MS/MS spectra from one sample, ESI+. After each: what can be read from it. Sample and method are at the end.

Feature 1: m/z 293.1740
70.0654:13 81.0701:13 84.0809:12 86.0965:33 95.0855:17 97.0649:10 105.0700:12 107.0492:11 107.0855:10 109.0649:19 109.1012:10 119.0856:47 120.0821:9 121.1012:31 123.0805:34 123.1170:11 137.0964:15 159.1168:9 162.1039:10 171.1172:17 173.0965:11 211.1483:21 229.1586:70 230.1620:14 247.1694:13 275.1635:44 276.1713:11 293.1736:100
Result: Mass differences fit H2O to 275.1635, CH2O2 to 247.1694, CH2O2 + H2O to 229.1586. Fragments with one fitting formula: 171.1172 C13H15+, 159.1168 C12H15+, 123.1170 C9H15+, 121.1012 C9H13+, 119.0856 C9H11+, 109.1012 C8H13+, 107.0855 C8H11+, 105.0700 C8H9+, 95.0855 C7H11+, 86.0965 C5H12N+, 84.0809 C5H10N+, 81.0701 C6H9+, 70.0654 C4H8N+. Commonly read as 86.0965 (leucine or isoleucine immonium), 84.0809 (lysine or pipecolate immonium), 70.0654 (proline immonium), though other structures fit. Formula: undetermined. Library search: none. RT = 2.8 min

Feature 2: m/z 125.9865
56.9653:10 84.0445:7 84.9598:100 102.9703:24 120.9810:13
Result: Reads as calcium adduct ion (CaC3H4NO2+). Confidence 0.65. RT = 2.8 min

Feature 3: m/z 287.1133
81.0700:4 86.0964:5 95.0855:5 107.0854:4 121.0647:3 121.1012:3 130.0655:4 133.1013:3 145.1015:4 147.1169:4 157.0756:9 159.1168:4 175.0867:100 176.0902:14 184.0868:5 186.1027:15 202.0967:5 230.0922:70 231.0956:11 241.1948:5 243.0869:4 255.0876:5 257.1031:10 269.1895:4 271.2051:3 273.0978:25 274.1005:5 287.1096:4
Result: Tentative composition C14H15N4O3+. Confidence 0.88. RT = 2.8 min.
Peak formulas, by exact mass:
  273.0978: C13H13N4O3+
  257.1031: C13H13N4O2+
  255.0876: C13H11N4O2+
  243.0869: C12H11N4O2+
  230.0922: C12H12N3O2+
  202.0967: C11H12N3O+
  186.1027: C11H12N3+
  184.0868: C11H10N3+
  175.0867: C10H11N2O+
  157.0756: C10H9N2+
  147.1169: C11H15+
  145.1015: C11H13+
  95.0855: C7H11+
  81.0700: C6H9+

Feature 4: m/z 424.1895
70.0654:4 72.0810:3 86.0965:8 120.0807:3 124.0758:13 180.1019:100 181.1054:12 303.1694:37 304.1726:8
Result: Fragments with one fitting formula: 86.0965 C5H12N+. Ranked ion formulas (unconfirmed): C20H30N3O5S+ 0.20. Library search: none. RT = 2.8 min

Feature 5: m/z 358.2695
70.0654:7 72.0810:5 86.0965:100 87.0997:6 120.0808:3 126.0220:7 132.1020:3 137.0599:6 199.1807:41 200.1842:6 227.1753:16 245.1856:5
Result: Ion C18H36N3O4+, likely [M+H]+ of C18H35N3O4; structure open. Confidence 0.96. RT = 2.8 min.
Candidates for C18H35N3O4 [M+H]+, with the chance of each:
  0.15 Leu-leu-leu, CC(C)CC(N)C(=O)NC(CC(C)C)C(=O)NC(CC(C)C)C(=O)O
  0.04 Ile-Ile-Ile, CCC(C)C(N)C(=O)NC(C(=O)NC(C(=O)O)C(C)CC)C(C)CC
  0.81 other
Peak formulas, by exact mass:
  245.1856: C12H25N2O3+
  227.1753: C12H23N2O2+
  199.1807: C11H23N2O+
  137.0599: C8H9O2+
  86.0965: C5H12N+
  72.0810: C4H10N+
  70.0654: C4H8N+

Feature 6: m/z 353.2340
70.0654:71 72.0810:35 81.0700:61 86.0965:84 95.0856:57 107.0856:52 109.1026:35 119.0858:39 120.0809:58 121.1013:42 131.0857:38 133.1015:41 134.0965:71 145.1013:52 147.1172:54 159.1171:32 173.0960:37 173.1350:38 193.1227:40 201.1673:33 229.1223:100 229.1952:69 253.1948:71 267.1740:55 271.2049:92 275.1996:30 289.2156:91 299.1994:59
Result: Ranked ion formulas (unconfirmed): C21H29N4O+ 0.78. If right, neutral C21H28N4O, [M+H]+. If C21H29N4O+: peaks explained: 271.2049 C19H27O+, 267.1740 C19H23O+, 253.1948 C19H25+, 229.1952 C17H25+, 173.0960 C12H13O+, 159.1171 C12H15+, 147.1172 C11H15+, 145.1013 C11H13+, 134.0965 C9H12N+, 133.1015 C10H13+, 131.0857 C10H11+, 121.1013 C9H13+, 120.0809 C8H10N+, 119.0858 C9H11+, 107.0856 C8H11+, 95.0856 C7H11+, 86.0965 C5H12N+, 81.0700 C6H9+, 72.0810 C4H10N+, 70.0654 C4H8N+. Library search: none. RT = 2.8 min

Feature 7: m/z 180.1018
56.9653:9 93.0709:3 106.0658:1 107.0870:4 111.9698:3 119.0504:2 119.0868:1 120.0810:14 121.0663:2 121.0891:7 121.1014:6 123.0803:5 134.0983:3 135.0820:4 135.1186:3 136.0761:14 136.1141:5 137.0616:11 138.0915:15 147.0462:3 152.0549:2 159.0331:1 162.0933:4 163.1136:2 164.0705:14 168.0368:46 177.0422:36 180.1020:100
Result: Composition C10H14NO2+; not identified further. This scan alone may not settle the call. RT = 2.8 min

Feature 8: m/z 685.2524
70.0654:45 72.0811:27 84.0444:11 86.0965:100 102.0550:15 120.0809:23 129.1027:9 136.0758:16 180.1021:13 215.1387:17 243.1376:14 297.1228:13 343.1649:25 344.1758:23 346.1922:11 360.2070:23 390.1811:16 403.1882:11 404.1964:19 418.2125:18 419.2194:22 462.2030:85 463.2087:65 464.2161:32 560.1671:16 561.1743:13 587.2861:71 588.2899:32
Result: Tentative composition C33H41N4O10S+. Confidence 0.69. RT = 2.8 min.
Peak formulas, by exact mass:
  587.2861: C33H39N4O6+
  561.1743: C31H29O10+
  560.1671: C26H30N3O9S+
  360.2070: C23H26N3O+
  243.1376: C16H19O2+
  215.1387: C10H19N2O3+
  180.1021: C10H14NO2+
  136.0758: C8H10NO+
  129.1027: C6H13N2O+
  120.0809: C8H10N+
  102.0550: C4H8NO2+
  86.0965: C5H12N+
  84.0444: C4H6NO+
  72.0811: C4H10N+
  70.0654: C4H8N+

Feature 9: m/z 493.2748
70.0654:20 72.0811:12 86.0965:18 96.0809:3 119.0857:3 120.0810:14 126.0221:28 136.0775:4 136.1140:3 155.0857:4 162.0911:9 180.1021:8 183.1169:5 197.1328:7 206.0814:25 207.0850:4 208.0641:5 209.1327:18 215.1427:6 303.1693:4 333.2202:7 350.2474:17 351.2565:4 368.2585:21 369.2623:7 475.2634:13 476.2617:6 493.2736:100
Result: Mass differences fit H2O to 475.2634. Fragments with one fitting formula: 155.0857 C12H11+, 120.0810 C8H10N+, 119.0857 C9H11+, 96.0809 C6H10N+, 86.0965 C5H12N+, 72.0811 C4H10N+, 70.0654 C4H8N+. Commonly read as 120.0810 (phenylalanine immonium), 86.0965 (leucine or isoleucine immonium), 70.0654 (proline immonium), though other structures fit. Ranked ion formulas (unconfirmed): C26H41N2O5S+ 0.18. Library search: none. RT = 2.8 min

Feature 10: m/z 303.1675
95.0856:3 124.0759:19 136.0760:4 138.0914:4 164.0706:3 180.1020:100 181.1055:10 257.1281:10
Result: Ion C17H23N2O3+, likely [M+H]+ of C17H22N2O3; structure open. Confidence 0.72. RT = 2.8 min.
Peak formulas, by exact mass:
  257.1281: C15H17N2O2+
  180.1020: C10H14NO2+
  124.0759: C7H10NO+

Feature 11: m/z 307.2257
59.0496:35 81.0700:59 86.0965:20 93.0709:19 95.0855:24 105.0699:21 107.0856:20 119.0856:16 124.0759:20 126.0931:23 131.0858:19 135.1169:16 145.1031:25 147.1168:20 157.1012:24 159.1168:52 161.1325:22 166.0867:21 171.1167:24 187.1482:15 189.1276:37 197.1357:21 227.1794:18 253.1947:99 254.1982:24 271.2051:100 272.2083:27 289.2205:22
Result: Mass differences fit 2 H2O to 271.2051, 3 H2O to 253.1947. Fragments with one fitting formula: 161.1325 C12H17+, 159.1168 C12H15+, 147.1168 C11H15+, 135.1169 C10H15+, 131.0858 C10H11+, 119.0856 C9H11+, 107.0856 C8H11+, 105.0699 C8H9+, 95.0855 C7H11+, 93.0709 C7H9+, 86.0965 C5H12N+, 81.0700 C6H9+, 59.0496 C3H7O+. Commonly read as 86.0965 (leucine or isoleucine immonium), though other structures fit. Formula: undetermined. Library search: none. RT = 2.9 min

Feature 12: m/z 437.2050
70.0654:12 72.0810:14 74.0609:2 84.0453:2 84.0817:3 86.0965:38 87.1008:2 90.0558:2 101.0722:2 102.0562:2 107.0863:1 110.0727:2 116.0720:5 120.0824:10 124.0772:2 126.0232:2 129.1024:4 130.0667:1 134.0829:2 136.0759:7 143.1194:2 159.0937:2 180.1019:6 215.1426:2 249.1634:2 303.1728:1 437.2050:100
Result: Ion C23H30N2NaO5+, likely [M+Na]+ of C23H30N2O5; structure open. Class: Phenols. This ion alone may not settle the call. Confidence 0.88. RT = 2.9 min.
Peak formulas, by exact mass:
  437.2050: C23H30N2NaO5+ precursor
  215.1426: C15H19O+
  180.1019: C10H14NO2+
  136.0759: C8H10NO+
  129.1024: C6H13N2O+
  102.0562: C4H8NO2+
  101.0722: C4H9N2O+
  90.0558: C3H8NO2+
  86.0965: C5H12N+
  84.0817: C5H10N+
  84.0453: C4H6NO+
  74.0609: C3H8NO+
  72.0810: C4H10N+
  70.0654: C4H8N+

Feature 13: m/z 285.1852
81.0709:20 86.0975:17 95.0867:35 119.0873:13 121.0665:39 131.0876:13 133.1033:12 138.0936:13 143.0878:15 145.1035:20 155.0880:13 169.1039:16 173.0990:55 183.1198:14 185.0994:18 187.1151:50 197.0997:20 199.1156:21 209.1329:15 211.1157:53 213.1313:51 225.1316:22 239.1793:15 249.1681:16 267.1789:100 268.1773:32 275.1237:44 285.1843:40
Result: Mass differences fit CH2O2 to 239.1793. Fragments with one fitting formula: 95.0867 C7H11+, 86.0975 C5H12N+, 81.0709 C6H9+. Commonly read as 86.0975 (leucine or isoleucine immonium), though other structures fit. Formula: undetermined. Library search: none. RT = 2.9 min

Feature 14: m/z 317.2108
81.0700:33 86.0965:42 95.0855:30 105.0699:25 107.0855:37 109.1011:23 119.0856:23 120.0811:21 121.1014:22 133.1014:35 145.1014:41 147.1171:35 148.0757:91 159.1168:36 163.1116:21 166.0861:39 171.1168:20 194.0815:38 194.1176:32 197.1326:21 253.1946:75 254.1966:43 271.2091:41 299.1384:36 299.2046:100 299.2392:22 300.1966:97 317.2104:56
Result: Mass differences fit CH2O2 + H2O to 253.1946. Fragments with one fitting formula: 171.1168 C13H15+, 159.1168 C12H15+, 147.1171 C11H15+, 145.1014 C11H13+, 133.1014 C10H13+, 121.1014 C9H13+, 119.0856 C9H11+, 109.1011 C8H13+, 107.0855 C8H11+, 105.0699 C8H9+, 95.0855 C7H11+, 86.0965 C5H12N+, 81.0700 C6H9+. Commonly read as 86.0965 (leucine or isoleucine immonium), though other structures fit. Formula: undetermined. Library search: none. RT = 2.9 min

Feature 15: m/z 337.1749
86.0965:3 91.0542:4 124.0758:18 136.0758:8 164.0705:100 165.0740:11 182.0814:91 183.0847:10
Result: Tentative composition C17H25N2O5+. This ion alone may not settle the call. Confidence 0.73. RT = 2.9 min.
Peak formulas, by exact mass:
  182.0814: C9H12NO3+
  164.0705: C9H10NO2+
  136.0758: C8H10NO+
  124.0758: C7H10NO+

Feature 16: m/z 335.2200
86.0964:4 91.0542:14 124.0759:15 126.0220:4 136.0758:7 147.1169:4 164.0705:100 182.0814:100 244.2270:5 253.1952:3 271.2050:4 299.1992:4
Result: Tentative composition C20H31O4+. This scan alone may not settle the call. Some main peaks are unassigned, so the spectrum may be mixed. RT = 2.9 min

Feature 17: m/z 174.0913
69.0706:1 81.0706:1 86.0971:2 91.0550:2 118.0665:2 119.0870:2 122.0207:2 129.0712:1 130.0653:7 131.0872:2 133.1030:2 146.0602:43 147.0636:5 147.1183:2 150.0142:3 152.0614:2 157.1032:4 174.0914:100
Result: Ion C11H12NO+, likely [M+H]+ of C11H11NO; structure open. Confidence 0.86. RT = 2.9 min.
Peak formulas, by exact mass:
  174.0914: C11H12NO+ precursor
  146.0602: C9H8NO+
  130.0653: C9H8N+
  91.0550: C7H7+

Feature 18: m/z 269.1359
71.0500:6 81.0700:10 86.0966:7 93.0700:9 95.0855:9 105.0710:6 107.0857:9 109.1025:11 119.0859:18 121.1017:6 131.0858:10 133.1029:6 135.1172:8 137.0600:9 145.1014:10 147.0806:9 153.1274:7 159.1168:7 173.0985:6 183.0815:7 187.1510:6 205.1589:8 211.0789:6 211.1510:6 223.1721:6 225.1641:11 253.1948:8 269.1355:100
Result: Fragments with one fitting formula: 159.1168 C12H15+, 145.1014 C11H13+, 131.0858 C10H11+, 119.0859 C9H11+, 109.1025 C8H13+, 107.0857 C8H11+, 105.0710 C8H9+, 95.0855 C7H11+, 93.0700 C7H9+, 86.0966 C5H12N+, 81.0700 C6H9+, 71.0500 C4H7O+. Commonly read as 86.0966 (leucine or isoleucine immonium), though other structures fit. Formula: undetermined. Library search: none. RT = 2.9 min

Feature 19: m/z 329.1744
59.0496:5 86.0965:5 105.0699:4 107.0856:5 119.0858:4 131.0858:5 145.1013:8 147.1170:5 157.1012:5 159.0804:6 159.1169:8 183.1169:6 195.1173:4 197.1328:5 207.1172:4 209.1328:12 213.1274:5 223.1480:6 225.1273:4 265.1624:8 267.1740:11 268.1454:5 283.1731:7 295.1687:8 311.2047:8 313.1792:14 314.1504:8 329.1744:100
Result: Mass differences fit C5H8O4 to 197.1328, C6H10O4 to 183.1169. Fragments with one fitting formula: 159.1169 C12H15+, 157.1012 C12H13+, 147.1170 C11H15+, 145.1013 C11H13+, 131.0858 C10H11+, 119.0858 C9H11+, 107.0856 C8H11+, 105.0699 C8H9+, 86.0965 C5H12N+, 59.0496 C3H7O+. Commonly read as 86.0965 (leucine or isoleucine immonium), though other structures fit. Formula: undetermined. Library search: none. RT = 2.9 min

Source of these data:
Organism or sample type: Mus musculus
Mass spectrometer: Q Exactive
Preparation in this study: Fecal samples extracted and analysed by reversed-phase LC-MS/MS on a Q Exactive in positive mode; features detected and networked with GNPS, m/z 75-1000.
Run details: treatment: air (control); time: age 11.5 weeks; medium: high-fat diet; health: healthy; genotype: Ldlr knockout; method: RPLC positive mode Q Exactive; material: feces
Project: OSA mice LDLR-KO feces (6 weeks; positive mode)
